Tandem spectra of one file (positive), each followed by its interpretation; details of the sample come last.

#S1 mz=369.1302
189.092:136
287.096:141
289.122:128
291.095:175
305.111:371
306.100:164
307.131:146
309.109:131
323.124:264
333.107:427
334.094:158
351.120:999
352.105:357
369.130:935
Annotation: Mass differences fit H2O to 351.120, H2O + NH3 to 334.094, CH2O2 to 323.124, C2H4O2 to 309.109. Ion formula C16H21N2O8+; adduct and structure open. A better scan would help confirm this. It comes off at 95 s.

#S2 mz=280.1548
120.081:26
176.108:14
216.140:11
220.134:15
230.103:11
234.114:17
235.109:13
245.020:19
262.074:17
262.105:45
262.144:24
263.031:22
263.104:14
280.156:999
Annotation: Mass differences fit H2O to 262.144, C2H6O to 234.114, C2H4O2 to 220.134, CH2O2 + H2O to 216.140. Fragments: 262.144 C15H20NO3+, 234.114 C13H16NO3+, 220.134 C13H18NO2+, 176.108 C11H14NO+, 120.081 C8H10N+. Best ion formula, uncertain: C15H22NO4+. It comes off at 69 s.

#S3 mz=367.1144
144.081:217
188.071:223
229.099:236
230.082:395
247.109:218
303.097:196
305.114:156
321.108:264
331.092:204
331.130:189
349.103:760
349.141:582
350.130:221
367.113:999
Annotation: Mass differences fit H2O to 349.103. Assigned ions: 349.103 C16H17N2O7+, 321.108 C15H17N2O6+, 305.114 C15H17N2O5+, 230.082 C13H12NO3+, 188.071 C11H10NO2+, 144.081 C10H10N+. Best ion formula, uncertain: C16H19N2O8+. It comes off at 77 s.

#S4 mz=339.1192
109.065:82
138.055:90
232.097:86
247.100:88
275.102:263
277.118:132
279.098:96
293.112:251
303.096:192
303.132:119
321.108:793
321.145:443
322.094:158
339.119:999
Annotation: Mass differences fit H2O to 321.108, C2H4O2 to 279.098. Peaks explained: 321.108 C15H17N2O6+, 279.098 C13H15N2O5+, 277.118 C14H17N2O4+, 138.055 C7H8NO2+. Ion formula C15H19N2O7+; adduct and structure open. It comes off at 102 s.

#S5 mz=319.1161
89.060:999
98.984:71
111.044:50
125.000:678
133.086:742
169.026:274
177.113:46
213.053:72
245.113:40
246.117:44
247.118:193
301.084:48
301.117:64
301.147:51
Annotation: C10H24O9P+; most likely C10H23O9P as [M+H]+. No structure assigned. A better scan would help confirm this. It comes off at 71 s.
Structure candidates for C10H23O9P [M+H]+, most likely first: 0.17 O=P(O)(O)OCCOCCOCCOCCOCCO (in silico); 0.83 not listed

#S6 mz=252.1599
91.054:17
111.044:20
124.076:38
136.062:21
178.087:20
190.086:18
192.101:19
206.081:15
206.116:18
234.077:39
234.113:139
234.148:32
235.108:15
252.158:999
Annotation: Fragments: 190.086 C11H12NO2+, 178.087 C10H12NO2+, 124.076 C7H10NO+, 111.044 C6H7O2+. Best ion formula, uncertain: C14H22NO3+. It comes off at 90 s.

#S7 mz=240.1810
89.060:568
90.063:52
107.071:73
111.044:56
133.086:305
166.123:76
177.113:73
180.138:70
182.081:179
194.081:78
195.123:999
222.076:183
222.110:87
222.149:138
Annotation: Mass differences fit C2H7N to 195.123. Fragment formulas: 195.123 C8H19O5+, 177.113 C8H17O4+, 89.060 C4H9O2+. C10H26NO5+; most likely C10H22O5 as [M+NH4]+. No structure assigned. It comes off at 65 s.

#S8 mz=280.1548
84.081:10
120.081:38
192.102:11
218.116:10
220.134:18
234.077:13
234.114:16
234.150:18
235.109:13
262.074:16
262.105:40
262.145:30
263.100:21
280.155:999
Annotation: Mass differences fit H2O to 262.145, CH2O2 to 234.150, C2H6O to 234.114, C2H4O2 to 220.134. Peaks explained: 262.145 C15H20NO3+, 234.150 C14H20NO2+, 234.114 C13H16NO3+, 220.134 C13H18NO2+, 192.102 C11H14NO2+, 120.081 C8H10N+. Ion formula C15H22NO4+; adduct and structure open. It comes off at 109 s.

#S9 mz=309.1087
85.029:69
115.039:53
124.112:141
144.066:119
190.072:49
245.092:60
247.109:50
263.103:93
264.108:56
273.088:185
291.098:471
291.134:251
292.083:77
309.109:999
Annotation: Mass differences fit NH3 to 292.083, H2O to 291.098, 2 H2O to 273.088, CH2O2 to 263.103. Peaks explained: 291.098 C14H15N2O5+, 273.088 C14H13N2O4+, 124.112 C8H14N+. C14H17N2O6+; most likely C14H16N2O6 as [M+H]+. No structure assigned. It comes off at 74 s.

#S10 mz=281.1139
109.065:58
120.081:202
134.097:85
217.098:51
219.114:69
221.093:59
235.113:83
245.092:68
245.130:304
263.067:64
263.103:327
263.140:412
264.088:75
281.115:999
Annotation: Mass differences fit NH3 to 264.088, H2O to 263.103, 2 H2O to 245.092, C2H4O2 to 221.093. Ion formula C13H17N2O5+; adduct and structure open. A better scan would help confirm this. It comes off at 80 s.

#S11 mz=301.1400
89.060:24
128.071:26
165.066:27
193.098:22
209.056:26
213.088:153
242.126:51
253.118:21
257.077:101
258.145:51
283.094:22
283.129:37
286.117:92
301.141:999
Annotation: Mass differences fit H2O to 283.129. C13H21N2O6+; most likely C13H20N2O6 as [M+H]+. No structure assigned. A better scan would help confirm this. It comes off at 68 s.

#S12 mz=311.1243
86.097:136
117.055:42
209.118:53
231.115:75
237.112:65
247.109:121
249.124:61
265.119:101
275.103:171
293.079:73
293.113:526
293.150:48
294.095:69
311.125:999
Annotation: Mass differences fit H2O to 293.113, 2 H2O to 275.103, CH2O2 to 265.119, CH2O2 + H2O to 247.109. Fragment formulas: 293.113 C14H17N2O5+, 275.103 C14H15N2O4+. C14H19N2O6+; most likely C14H18N2O6 as [M+H]+. No structure assigned. It comes off at 68 s.

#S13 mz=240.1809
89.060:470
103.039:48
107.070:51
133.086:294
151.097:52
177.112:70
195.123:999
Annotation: Mass differences fit C2H7N to 195.123. Assigned ions: 195.123 C8H19O5+, 177.112 C8H17O4+, 151.097 C6H15O4+, 89.060 C4H9O2+. [M+NH4]+ of C10H22O5, probably 3,6,9,12-Tetraoxatetradecan-1-ol, CCOCCOCCOCCOCCO. It comes off at 102 s.
Structure candidates for C10H22O5 [M+NH4]+, most likely first: 0.73 3,6,9,12-Tetraoxatetradecan-1-ol, CCOCCOCCOCCOCCO; 0.27 not listed

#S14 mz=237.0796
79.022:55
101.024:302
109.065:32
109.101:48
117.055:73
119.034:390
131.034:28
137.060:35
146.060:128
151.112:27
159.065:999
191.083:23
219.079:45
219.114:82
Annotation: Ranked ion formulas (unconfirmed): C9H17O5S+, score 0.51. If right, neutral C9H16O5S, [M+H]+. Under C9H17O5S+: assigned ions: 159.065 C7H11O4+, 119.034 C4H7O4+. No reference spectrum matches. It comes off at 68 s.

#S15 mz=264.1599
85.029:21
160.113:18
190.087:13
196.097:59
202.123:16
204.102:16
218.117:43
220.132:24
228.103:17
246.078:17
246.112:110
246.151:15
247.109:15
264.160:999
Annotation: Mass differences fit C2H6O to 218.117, C5H8 to 196.097. Best ion formula, uncertain: C15H22NO3+. A better scan would help confirm this. It comes off at 109 s.

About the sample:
Source given for the study: environmental samples
Mass spectrometer: Q Exactive
Material: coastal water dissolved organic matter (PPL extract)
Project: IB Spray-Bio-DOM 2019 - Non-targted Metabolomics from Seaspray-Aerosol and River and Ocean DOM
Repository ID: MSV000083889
